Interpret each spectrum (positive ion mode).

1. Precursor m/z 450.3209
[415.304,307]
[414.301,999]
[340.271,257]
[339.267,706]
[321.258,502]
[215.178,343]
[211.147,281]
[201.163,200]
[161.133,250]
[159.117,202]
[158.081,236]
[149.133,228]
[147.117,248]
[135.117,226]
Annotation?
Losses from the precursor: 2 H2O to 414.301. Likely Glycoursodeoxycholic acid, CC(CCC(=O)NCC(=O)O)C1CCC2C3C(O)CC4CC(O)CCC4(C)C3CCC12C (C26H43NO5, [M+H]+). RT 5.8 min.
Structure candidates for C26H43NO5 [M+H]+, most likely first: 81% Glycoursodeoxycholic acid, CC(CCC(=O)NCC(=O)O)C1CCC2C3C(O)CC4CC(O)CCC4(C)C3CCC12C; 3% glycodeoxycholic acid, CC(CCC(=O)NCC(=O)O)C1CCC2C3CCC4CC(O)CCC4(C)C3CC(O)C12C; 16% something else

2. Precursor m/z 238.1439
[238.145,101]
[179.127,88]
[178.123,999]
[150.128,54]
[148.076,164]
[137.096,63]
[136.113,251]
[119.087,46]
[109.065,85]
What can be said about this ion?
Losses from the precursor: C2H4O2 to 178.123. Likely formula C13H19NO3 ([M+H]+, ion C13H20NO3+). RT 5.4 min.

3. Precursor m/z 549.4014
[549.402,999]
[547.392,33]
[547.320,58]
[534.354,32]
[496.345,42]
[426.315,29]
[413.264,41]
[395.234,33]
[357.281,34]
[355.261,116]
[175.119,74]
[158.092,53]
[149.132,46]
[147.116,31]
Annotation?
Ion formula probably C30H53N4O5+. A better scan would help confirm this. RT 5.2 min.

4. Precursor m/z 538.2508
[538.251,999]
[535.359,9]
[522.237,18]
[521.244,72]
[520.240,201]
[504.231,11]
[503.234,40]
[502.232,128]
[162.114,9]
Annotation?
Losses from the precursor: H2O to 520.240, 2 H2O to 502.232. Ion formula probably C30H34F2N3O4+. A better scan would help confirm this. RT 5.5 min.
Structure candidates for C30H33F2N3O4 [M+H]+, most likely first: 14% CC(C)(O)c1ccc(CN2CCC(c3ccc4ncc(C5CCC(=O)NC5=O)cc4c3F)C(C)(O)C2)cc1F; 4% Cc1cccc(C(F)F)c1Oc1ccc(C(C)(C)O)cc1-c1cn(C)c(=O)c2[nH]c(C(=O)NC(C)(C)C)cc12; 82% something else

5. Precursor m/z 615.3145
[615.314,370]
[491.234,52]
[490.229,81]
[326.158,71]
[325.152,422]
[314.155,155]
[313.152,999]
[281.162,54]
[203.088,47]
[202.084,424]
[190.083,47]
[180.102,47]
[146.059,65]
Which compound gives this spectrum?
Likely Urobilinogen, CCC1=C(C)C(Cc2[nH]c(Cc3[nH]c(CC4NC(=O)C(C)=C4CC)c(C)c3CCC(=O)O)c(CCC(=O)O)c2C)NC1=O (C33H44N4O6, [M+Na]+). RT 5.8 min.
Structure candidates for C33H44N4O6 [M+Na]+, most likely first: 72% Urobilinogen, CCC1=C(C)C(Cc2[nH]c(Cc3[nH]c(CC4NC(=O)C(C)=C4CC)c(C)c3CCC(=O)O)c(CCC(=O)O)c2C)NC1=O; 8% CCC1=C(C)C(Cc2[nH]c(Cc3[nH]c(CC4NC(=O)C(CC)=C4C)c(C)c3CCC(=O)O)c(CCC(=O)O)c2C)NC1=O; 20% something else

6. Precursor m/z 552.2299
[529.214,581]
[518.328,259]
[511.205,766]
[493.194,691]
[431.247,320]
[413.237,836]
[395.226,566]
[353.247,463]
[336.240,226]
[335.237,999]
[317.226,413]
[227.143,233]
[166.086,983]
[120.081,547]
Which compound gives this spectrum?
Fragments with one fitting formula: 120.081 C8H10N+. Often a marker: 120.081 (phenylalanine immonium); isomers are possible. No confident formula. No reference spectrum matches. RT 5.7 min.

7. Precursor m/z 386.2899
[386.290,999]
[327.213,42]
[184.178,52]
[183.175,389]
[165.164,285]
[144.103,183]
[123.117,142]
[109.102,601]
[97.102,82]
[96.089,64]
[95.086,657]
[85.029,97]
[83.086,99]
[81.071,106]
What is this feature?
Likely formula C21H39NO5 ([M+H]+, ion C21H40NO5+). RT 5.7 min.

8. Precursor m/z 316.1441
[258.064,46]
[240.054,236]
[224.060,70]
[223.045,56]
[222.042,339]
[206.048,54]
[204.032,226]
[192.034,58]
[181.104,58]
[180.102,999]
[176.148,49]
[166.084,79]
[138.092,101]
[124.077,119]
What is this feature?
Reads as calcium adduct ion (CaC13H26NO5+). RT 5.8 min.

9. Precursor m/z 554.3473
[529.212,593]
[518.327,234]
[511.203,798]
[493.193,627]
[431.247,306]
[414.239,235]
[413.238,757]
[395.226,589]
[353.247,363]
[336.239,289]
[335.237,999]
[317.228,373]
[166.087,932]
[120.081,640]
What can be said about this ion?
Losses from the precursor: 2 H2O to 518.327. Likely formula C33H47NO6 ([M+H]+, ion C33H48NO6+). RT 5.7 min.

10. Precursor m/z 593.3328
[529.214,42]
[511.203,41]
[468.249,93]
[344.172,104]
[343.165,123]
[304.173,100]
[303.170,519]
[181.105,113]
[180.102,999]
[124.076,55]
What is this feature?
[M+H]+ of C33H44N4O6; best candidate, uncertain: Urobilinogen, CCC1=C(C)C(Cc2[nH]c(Cc3[nH]c(CC4NC(=O)C(C)=C4CC)c(C)c3CCC(=O)O)c(CCC(=O)O)c2C)NC1=O. Class: Tetrapyrroles and derivatives. RT 5.7 min.
Structure candidates for C33H44N4O6 [M+H]+, most likely first: 68% Urobilinogen, CCC1=C(C)C(Cc2[nH]c(Cc3[nH]c(CC4NC(=O)C(C)=C4CC)c(C)c3CCC(=O)O)c(CCC(=O)O)c2C)NC1=O; 6% CCC1=C(C)C(Cc2[nH]c(Cc3[nH]c(CC4NC(=O)C(CC)=C4C)c(C)c3CCC(=O)O)c(CCC(=O)O)c2C)NC1=O; 26% something else

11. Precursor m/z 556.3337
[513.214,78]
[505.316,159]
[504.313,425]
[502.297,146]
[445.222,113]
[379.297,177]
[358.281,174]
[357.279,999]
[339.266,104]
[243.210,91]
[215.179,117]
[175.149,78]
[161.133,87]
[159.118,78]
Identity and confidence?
Fragments with one fitting formula: 161.133 C12H17+. No confident formula. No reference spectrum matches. RT 5.6 min.

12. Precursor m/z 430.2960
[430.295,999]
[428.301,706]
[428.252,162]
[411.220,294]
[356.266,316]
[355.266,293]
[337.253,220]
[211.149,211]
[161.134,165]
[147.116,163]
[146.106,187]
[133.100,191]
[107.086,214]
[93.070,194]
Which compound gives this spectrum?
Ion formula probably C26H40NO4+. RT 5.2 min.

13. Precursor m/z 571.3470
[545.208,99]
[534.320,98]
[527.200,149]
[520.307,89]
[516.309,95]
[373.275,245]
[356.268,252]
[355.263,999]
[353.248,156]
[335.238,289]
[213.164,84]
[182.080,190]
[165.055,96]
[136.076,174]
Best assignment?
Likely formula C30H50O10 ([M+H]+, ion C30H51O10+). Much of the strong signal is not assigned to this ion. RT 5.2 min.

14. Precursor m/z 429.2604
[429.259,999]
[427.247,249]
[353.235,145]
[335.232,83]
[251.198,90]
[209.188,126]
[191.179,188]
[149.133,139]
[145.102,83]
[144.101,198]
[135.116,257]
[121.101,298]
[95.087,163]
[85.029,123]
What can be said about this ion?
Ion formula probably C24H38NaO5+. RT 5.4 min.

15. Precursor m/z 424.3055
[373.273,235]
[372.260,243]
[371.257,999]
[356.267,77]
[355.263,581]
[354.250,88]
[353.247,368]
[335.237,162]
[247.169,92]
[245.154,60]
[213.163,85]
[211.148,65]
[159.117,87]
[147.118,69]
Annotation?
Likely 3-Dehydrocholic acid, CC(CCC(=O)O)C1CCC2C3C(O)CC4CC(=O)CCC4(C)C3CC(O)C12C or a close isomer (C24H38O5, [M+NH4]+). RT 5.6 min.
Structure candidates for C24H38O5 [M+NH4]+, most likely first: 37% 3-Dehydrocholic acid, CC(CCC(=O)O)C1CCC2C3C(O)CC4CC(=O)CCC4(C)C3CC(O)C12C; 63% something else

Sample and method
Species: Acinonyx jubatus
Mass spectrometer: maXis
Method: C18 positive ESI maXis
Material: feces
Health: healthy
Title: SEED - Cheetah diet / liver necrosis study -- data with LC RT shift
